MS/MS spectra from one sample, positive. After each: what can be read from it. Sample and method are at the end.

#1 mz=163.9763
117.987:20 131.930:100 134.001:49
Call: Reads as inorganic or metal-containing ion. This scan alone may not settle the call. (p = 0.72). tR 17.3 min.

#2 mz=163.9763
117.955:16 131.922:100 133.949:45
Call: Reads as inorganic or metal-containing ion. This scan alone may not settle the call. (p = 0.74). tR 17.4 min.

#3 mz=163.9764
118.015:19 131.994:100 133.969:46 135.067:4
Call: Reads as inorganic or metal-containing ion. This scan alone may not settle the call. (p = 0.72). tR 17.4 min.

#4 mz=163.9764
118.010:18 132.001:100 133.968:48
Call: Reads as inorganic or metal-containing ion. This scan alone may not settle the call. (p = 0.69). tR 17.4 min.

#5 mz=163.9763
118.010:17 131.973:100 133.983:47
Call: Reads as inorganic or metal-containing ion. This scan alone may not settle the call. (p = 0.67). tR 17.4 min.

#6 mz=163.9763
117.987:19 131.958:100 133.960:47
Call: Probably not a sample metabolite as such: iron adduct ion, FeC3H8O4+. This scan alone may not settle the call. (p = 0.87). tR 17.4 min.

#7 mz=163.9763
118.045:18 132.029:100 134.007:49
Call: Reads as inorganic or metal-containing ion. This scan alone may not settle the call. (p = 0.69). tR 17.4 min.

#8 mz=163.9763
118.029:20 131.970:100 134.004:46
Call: Reads as inorganic or metal-containing ion. This scan alone may not settle the call. (p = 0.65). tR 17.5 min.

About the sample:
Organism or sample type: Homo sapiens
Acquired on: LTQ Orbitrap Velos (Thermo Scientific)
Preparation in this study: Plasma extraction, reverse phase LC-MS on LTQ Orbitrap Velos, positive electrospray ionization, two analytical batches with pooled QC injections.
Material: maternal plasma
Dataset: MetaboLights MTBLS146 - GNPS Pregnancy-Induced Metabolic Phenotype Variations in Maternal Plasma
Keywords: Homo sapiens
